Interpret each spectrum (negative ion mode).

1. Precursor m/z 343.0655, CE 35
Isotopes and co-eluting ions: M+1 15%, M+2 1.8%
dominant	167.0343 [C8H7O4-] / 113.0240 [C5H5O3-] / 85.0291 [C4H5O2-]
intermediate	193.0346 [C6H9O7-] / 168.0375 / 129.0187 [C5H5O4-] / 123.0448 [C7H7O2-] / 117.0188 [C4H5O4-] / 103.0033 [C3H3O4-] / 99.0084 [C4H3O3-] / 95.0135 [C5H3O2-] / 89.0240 [C3H5O3-] / 75.0085 [C2H3O3-] / 72.9928 [C2HO3-] / 71.0136 [C3H3O2-] / 59.0136 [C2H3O2-]
minor	175.0241 [C6H7O6-] / 131.0347 [C5H7O4-]
-> [M-H]- of C14H16O10; a weak lead is Vanillic acid glucuronide, COc1cc(C(=O)OC2OC(C(=O)O)C(O)C(O)C2O)ccc1O or something close to it. Estimated probability 0.52. RT 264 s.

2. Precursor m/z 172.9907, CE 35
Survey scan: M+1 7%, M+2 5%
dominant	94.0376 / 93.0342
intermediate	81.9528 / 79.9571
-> Composition C6H5O4S-; not identified further. Much of the strong signal is not assigned to this ion. RT 262 s.

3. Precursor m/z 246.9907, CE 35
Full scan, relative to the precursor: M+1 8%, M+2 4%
dominant	124.0480 / 123.0447 [C7H7O2-]
intermediate	204.0046 / 169.0136 [C7H5O5- (loss of CH2O2S)] / 168.0378 / 167.0343 [C8H7O4- (loss of SO3)]
minor	125.0485
-> Ion C8H7O7S-, likely [M-H]- of C8H8O7S; structure open. Likely class: Organic sulfuric acids and derivatives. Estimated probability 0.99. RT 256 s.
Ranked candidates for C8H8O7S [M-H]-: Sulfonyloxydihydroxyphenylacetic acid, O=C(O)Cc1ccc(OS(=O)(=O)O)c(O)c1 8%; 2-[4-hydroxy-3-(sulfooxy)phenyl]acetic acid, O=C(O)Cc1ccc(O)c(OS(=O)(=O)O)c1 5%; something else 87%

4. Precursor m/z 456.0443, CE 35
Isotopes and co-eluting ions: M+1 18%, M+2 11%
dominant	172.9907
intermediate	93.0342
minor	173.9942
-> By mass alone: 93.0342 C6H5O-. Ranked ion formulas (unconfirmed): C17H19N3O6PS2- 0.12. RT 266 s.

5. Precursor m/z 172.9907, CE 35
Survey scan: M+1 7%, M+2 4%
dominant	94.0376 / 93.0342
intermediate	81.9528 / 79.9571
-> Composition C6H5O4S-; not identified further. Much of the strong signal is not assigned to this ion. RT 260 s.

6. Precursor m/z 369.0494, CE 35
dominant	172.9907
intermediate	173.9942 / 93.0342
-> Ranked ion formulas (unconfirmed): C13H13N4O7S- 0.80. Top candidate: [M-H]- of C13H14N4O7S. Under C13H13N4O7S-: peaks explained: 172.9907 C6H5O4S-, 93.0342 C6H5O-. The spectrum may be mixed. RT 262 s.

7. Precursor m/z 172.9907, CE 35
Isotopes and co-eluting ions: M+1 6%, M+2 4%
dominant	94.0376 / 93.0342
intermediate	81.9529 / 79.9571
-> Composition C6H5O4S-; not identified further. Much of the strong signal is not assigned to this ion. RT 265 s.

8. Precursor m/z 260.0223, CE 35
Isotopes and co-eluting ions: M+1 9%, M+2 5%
dominant	181.0693 / 181.0500 [C9H9O4- (loss of HNO2S)] / 180.0659 [C9H10NO3- (loss of SO3)]
intermediate	183.0293 [C8H7O5- (loss of CH3NOS)] / 182.0707 / 182.0536 / 166.0459 / 166.0265 [C8H6O4-•] / 165.0426 [C8H7NO3-•] / 79.9570
minor	168.0061
-> Ion C9H10NO6S-, likely [M-H]- of C9H11NO6S; structure open. Estimated probability 0.86. RT 254 s.

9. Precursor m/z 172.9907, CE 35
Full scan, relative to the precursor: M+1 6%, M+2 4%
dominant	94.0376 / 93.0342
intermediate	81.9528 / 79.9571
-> Composition C6H5O4S-; not identified further. Much of the strong signal is not assigned to this ion. RT 261 s.

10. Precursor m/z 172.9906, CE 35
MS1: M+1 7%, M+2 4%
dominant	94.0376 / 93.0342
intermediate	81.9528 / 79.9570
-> Composition C6H5O4S-; not identified further. Much of the strong signal is not assigned to this ion. RT 266 s.

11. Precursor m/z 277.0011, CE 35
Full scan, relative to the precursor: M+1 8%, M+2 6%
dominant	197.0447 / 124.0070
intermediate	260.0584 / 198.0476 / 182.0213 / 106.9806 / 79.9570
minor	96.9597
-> Composition C9H9O8S-; not identified further. Much of the strong signal is not assigned to this ion. RT 254 s.

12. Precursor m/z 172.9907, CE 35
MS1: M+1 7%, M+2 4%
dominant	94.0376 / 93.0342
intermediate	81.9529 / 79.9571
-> Composition C6H5O4S-; not identified further. Much of the strong signal is not assigned to this ion. RT 263 s.

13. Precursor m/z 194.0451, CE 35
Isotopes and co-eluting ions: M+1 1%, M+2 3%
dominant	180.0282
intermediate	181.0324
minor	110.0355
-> Composition C9H8NO4-; not identified further. This scan alone may not settle the call. Much of the strong signal is not assigned to this ion. RT 258 s.

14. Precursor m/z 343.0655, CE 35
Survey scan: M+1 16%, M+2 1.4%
dominant	167.0343 [C8H7O4-] / 113.0240 [C5H5O3-] / 85.0292 [C4H5O2-]
intermediate	193.0348 [C6H9O7-] / 168.0378 / 167.0706 [C9H11O3-] / 131.0348 [C5H7O4-] / 129.0190 [C5H5O4-] / 123.0446 [C7H7O2-] / 117.0191 [C4H5O4-] / 103.0033 [C3H3O4-] / 99.0083 [C4H3O3-] / 95.0135 [C5H3O2-] / 89.0241 [C3H5O3-] / 75.0084 [C2H3O3-] / 72.9929 [C2HO3-] / 71.0135 [C3H3O2-] / 59.0136 [C2H3O2-]
minor	175.0243 [C6H7O6-] / 149.0605 [C9H9O2-]
-> [M-H]- of C14H16O10; a weak lead is Vanillic acid glucuronide, COc1cc(C(=O)OC2OC(C(=O)O)C(O)C(O)C2O)ccc1O or something close to it. Estimated probability 0.52. RT 267 s.

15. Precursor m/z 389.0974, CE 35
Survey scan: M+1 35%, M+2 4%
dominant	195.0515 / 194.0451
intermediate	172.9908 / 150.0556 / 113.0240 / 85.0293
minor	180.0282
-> Composition C18H17N2O8-; not identified further. Another ion of the same compound would help confirm this. RT 258 s.

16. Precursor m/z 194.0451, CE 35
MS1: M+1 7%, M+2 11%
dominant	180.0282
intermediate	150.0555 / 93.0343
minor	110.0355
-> Ion C9H8NO4-, likely [M-H]- of C9H9NO4; structure open. Much of the strong signal is not assigned to this ion. RT 259 s.

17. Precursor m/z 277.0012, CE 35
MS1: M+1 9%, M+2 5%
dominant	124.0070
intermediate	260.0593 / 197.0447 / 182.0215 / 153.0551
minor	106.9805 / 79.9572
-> Composition C9H9O8S-; not identified further. Much of the strong signal is not assigned to this ion. RT 256 s.

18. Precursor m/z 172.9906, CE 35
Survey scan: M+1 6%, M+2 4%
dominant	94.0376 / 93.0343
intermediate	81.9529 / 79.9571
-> Composition C6H5O4S-; not identified further. Much of the strong signal is not assigned to this ion. RT 264 s.

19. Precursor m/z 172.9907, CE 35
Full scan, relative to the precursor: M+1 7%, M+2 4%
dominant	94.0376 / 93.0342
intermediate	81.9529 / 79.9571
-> Composition C6H5O4S-; not identified further. Much of the strong signal is not assigned to this ion. RT 267 s.

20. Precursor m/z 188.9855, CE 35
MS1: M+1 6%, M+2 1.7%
dominant	188.9857 [C6H5O5S- (precursor)] / 109.0292 [C6H5O2- (loss of SO3)]
intermediate	129.0553 / 127.0760 / 79.9570 / 59.0136 [C2H3O2-]
minor	110.0326
-> Tentatively Pyrocatechol sulfate, O=S(=O)(O)Oc1ccccc1O (C6H6O5S, [M-H]-). Estimated probability 0.56. RT 254 s.
Ranked candidates for C6H6O5S [M-H]-: Pyrocatechol sulfate, O=S(=O)(O)Oc1ccccc1O 56%; 1-hydroxy-4-oxocyclohexa-2,5-diene-1-sulfonic acid, O=C1C=CC(O)(S(=O)(=O)O)C=C1 5%; Quinol sulfate, O=S(=O)(O)Oc1ccc(O)cc1 4%; 2,6-dioxocyclohex-3-ene-1-sulfonic acid, O=C1C=CCC(=O)C1S(=O)(=O)O 4%; something else 31%

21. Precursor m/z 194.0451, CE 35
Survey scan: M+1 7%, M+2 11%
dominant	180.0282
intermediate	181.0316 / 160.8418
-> Composition C9H8NO4-; not identified further. This scan alone may not settle the call. Much of the strong signal is not assigned to this ion. RT 259 s.

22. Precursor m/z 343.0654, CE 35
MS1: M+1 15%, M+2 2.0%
dominant	167.0343 [C8H7O4-] / 113.0240 [C5H5O3-] / 85.0291 [C4H5O2-]
intermediate	193.0346 [C6H9O7-] / 168.0375 / 129.0191 [C5H5O4-] / 123.0447 [C7H7O2-] / 117.0189 [C4H5O4-] / 103.0034 [C3H3O4-] / 99.0083 [C4H3O3-] / 95.0134 [C5H3O2-] / 89.0241 [C3H5O3-] / 87.0086 [C3H3O3-] / 75.0085 [C2H3O3-] / 72.9929 [C2HO3-] / 71.0135 [C3H3O2-] / 59.0136 [C2H3O2-]
minor	175.0242 [C6H7O6-]
-> [M-H]- of C14H16O10; a weak lead is Vanillic acid glucuronide, COc1cc(C(=O)OC2OC(C(=O)O)C(O)C(O)C2O)ccc1O or something close to it. Estimated probability 0.52. RT 266 s.

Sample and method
MS platform: Thermo Orbitrap Exploris 480
Run type: pooled QC
Sample metadata: chromatography: Reversed phase; ACQUITY UPLC HSS C18 (100 x 2.1mm,1.8um); sample source: Solvent Mixture
Project: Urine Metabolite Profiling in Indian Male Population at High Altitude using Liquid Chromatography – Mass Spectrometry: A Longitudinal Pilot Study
